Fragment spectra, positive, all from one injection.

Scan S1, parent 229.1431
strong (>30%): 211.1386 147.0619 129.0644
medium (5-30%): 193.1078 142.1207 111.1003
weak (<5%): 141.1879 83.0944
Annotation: Best ion formula, uncertain: C12H21O4+. This scan alone may not settle the call. Much of the strong signal is not assigned to this ion. Observed at 4.8 min.

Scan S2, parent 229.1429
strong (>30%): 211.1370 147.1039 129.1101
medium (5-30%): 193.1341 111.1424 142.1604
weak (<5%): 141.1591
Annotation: Best ion formula, uncertain: C12H21O4+. This scan alone may not settle the call. Much of the strong signal is not assigned to this ion. Observed at 4.8 min.

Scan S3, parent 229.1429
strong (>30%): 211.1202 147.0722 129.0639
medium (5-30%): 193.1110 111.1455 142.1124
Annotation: Best ion formula, uncertain: C12H21O4+. This scan alone may not settle the call. Much of the strong signal is not assigned to this ion. Observed at 4.8 min.

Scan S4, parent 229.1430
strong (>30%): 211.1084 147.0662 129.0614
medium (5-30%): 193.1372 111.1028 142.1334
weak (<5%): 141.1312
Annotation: Composition C12H21O4+; not identified further. This scan alone may not settle the call. Much of the strong signal is not assigned to this ion. Observed at 4.9 min.

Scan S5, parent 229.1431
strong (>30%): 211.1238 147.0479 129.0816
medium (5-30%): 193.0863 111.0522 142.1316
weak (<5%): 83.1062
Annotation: Best ion formula, uncertain: C12H21O4+. This scan alone may not settle the call. Much of the strong signal is not assigned to this ion. Observed at 4.9 min.

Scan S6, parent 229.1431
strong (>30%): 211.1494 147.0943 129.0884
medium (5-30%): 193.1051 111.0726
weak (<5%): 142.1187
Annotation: Best ion formula, uncertain: C12H21O4+. This scan alone may not settle the call. Much of the strong signal is not assigned to this ion. Observed at 4.9 min.

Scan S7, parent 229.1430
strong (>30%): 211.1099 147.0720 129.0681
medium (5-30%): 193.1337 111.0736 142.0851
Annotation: Best ion formula, uncertain: C12H21O4+. This scan alone may not settle the call. Much of the strong signal is not assigned to this ion. Observed at 4.9 min.

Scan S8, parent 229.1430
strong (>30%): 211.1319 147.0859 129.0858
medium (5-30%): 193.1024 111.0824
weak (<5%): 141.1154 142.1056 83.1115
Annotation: Best ion formula, uncertain: C12H21O4+. This scan alone may not settle the call. Observed at 4.9 min.
Assigned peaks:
211.1319 C12H19O3+ (loss of H2O)

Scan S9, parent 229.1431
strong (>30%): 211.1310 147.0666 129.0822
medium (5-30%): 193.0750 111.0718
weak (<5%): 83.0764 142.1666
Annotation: Best ion formula, uncertain: C12H21O4+. This scan alone may not settle the call. Observed at 4.9 min.
Assigned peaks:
211.1310 C12H19O3+ (loss of H2O)
147.0666 C6H11O4+ (loss of C6H10)

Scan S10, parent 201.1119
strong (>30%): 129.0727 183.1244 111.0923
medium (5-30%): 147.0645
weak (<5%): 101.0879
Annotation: Best ion formula, uncertain: C10H17O4+. This scan alone may not settle the call. Much of the strong signal is not assigned to this ion. Observed at 4.9 min.

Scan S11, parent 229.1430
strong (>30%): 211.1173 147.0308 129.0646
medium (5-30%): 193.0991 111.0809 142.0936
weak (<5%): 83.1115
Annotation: Best ion formula, uncertain: C12H21O4+. This scan alone may not settle the call. Much of the strong signal is not assigned to this ion. Observed at 5.0 min.

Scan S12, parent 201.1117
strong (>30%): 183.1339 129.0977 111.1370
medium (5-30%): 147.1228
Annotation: Best ion formula, uncertain: C10H17O4+. This scan alone may not settle the call. Much of the strong signal is not assigned to this ion. Observed at 5.0 min.

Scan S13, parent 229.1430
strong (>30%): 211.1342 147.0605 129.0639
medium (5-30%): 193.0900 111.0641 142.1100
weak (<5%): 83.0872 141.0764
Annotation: Best ion formula, uncertain: C12H21O4+. This scan alone may not settle the call. Observed at 5.0 min.
Assigned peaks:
211.1342 C12H19O3+ (loss of H2O)

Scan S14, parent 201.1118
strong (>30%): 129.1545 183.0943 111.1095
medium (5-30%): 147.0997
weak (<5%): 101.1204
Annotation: Best ion formula, uncertain: C10H17O4+. This scan alone may not settle the call. Much of the strong signal is not assigned to this ion. Observed at 5.0 min.

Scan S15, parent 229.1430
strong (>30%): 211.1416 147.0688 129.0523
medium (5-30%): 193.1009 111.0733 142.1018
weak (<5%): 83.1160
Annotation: Best ion formula, uncertain: C12H21O4+. This scan alone may not settle the call. Much of the strong signal is not assigned to this ion. Observed at 5.0 min.

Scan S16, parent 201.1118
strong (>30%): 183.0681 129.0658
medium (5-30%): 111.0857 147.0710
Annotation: Best ion formula, uncertain: C10H17O4+. This scan alone may not settle the call. Much of the strong signal is not assigned to this ion. Observed at 5.0 min.

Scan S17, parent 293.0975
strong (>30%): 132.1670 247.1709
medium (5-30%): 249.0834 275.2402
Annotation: Best ion formula, uncertain: C10H17N2O8+. Another ion of the same compound would help confirm this. Much of the strong signal is not assigned to this ion. Observed at 5.0 min.

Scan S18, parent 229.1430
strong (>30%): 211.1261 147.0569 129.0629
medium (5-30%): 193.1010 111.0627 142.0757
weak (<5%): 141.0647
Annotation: Best ion formula, uncertain: C12H21O4+. This scan alone may not settle the call. Much of the strong signal is not assigned to this ion. Observed at 5.0 min.

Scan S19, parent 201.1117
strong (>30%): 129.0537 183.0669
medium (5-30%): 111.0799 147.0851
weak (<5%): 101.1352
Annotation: Best ion formula, uncertain: C10H17O4+. This scan alone may not settle the call. Observed at 5.0 min.
Assigned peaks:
129.0537 C6H9O3+ (loss of C4H8O)
111.0799 C7H11O+ (loss of C3H6O3)

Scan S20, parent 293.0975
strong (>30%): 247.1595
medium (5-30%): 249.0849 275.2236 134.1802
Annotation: Best ion formula, uncertain: C10H17N2O8+. Another ion of the same compound would help confirm this. Much of the strong signal is not assigned to this ion. Observed at 5.0 min.

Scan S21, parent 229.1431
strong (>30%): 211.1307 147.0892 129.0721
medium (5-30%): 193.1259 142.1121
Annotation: Best ion formula, uncertain: C12H21O4+. This scan alone may not settle the call. Observed at 5.0 min.

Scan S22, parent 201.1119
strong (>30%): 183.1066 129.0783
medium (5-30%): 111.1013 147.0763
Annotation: Best ion formula, uncertain: C10H17O4+. This scan alone may not settle the call. Much of the strong signal is not assigned to this ion. Observed at 5.0 min.

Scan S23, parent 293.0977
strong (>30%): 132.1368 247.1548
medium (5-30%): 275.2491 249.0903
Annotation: Best ion formula, uncertain: C10H17N2O8+. Another ion of the same compound would help confirm this. Much of the strong signal is not assigned to this ion. Observed at 5.0 min.

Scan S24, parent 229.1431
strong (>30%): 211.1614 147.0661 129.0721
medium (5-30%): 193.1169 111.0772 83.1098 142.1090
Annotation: Composition C12H21O4+; not identified further. This scan alone may not settle the call. Much of the strong signal is not assigned to this ion. Observed at 5.1 min.

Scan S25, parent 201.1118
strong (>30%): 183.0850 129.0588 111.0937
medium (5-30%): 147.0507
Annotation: Best ion formula, uncertain: C10H17O4+. This scan alone may not settle the call. Much of the strong signal is not assigned to this ion. Observed at 5.1 min.

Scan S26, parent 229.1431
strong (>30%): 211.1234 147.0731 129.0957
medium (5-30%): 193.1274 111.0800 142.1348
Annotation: Best ion formula, uncertain: C12H21O4+. This scan alone may not settle the call. Much of the strong signal is not assigned to this ion. Observed at 5.1 min.

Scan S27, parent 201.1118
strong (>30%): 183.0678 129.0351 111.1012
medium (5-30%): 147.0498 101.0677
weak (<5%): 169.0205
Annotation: Best ion formula, uncertain: C10H17O4+. This scan alone may not settle the call. Much of the strong signal is not assigned to this ion. Observed at 5.1 min.

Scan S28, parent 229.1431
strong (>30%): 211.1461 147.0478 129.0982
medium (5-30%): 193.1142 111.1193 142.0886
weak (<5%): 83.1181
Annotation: Best ion formula, uncertain: C12H21O4+. This scan alone may not settle the call. Much of the strong signal is not assigned to this ion. Observed at 5.1 min.

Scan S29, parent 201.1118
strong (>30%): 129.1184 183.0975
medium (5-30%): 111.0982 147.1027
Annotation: Best ion formula, uncertain: C10H17O4+. This scan alone may not settle the call. Much of the strong signal is not assigned to this ion. Observed at 5.1 min.

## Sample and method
Source: Homo sapiens
MS platform: LTQ Orbitrap Velos (Thermo Scientific)
Material: maternal plasma
Title: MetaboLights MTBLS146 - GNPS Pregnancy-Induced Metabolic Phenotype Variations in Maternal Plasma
Tags: Homo sapiens
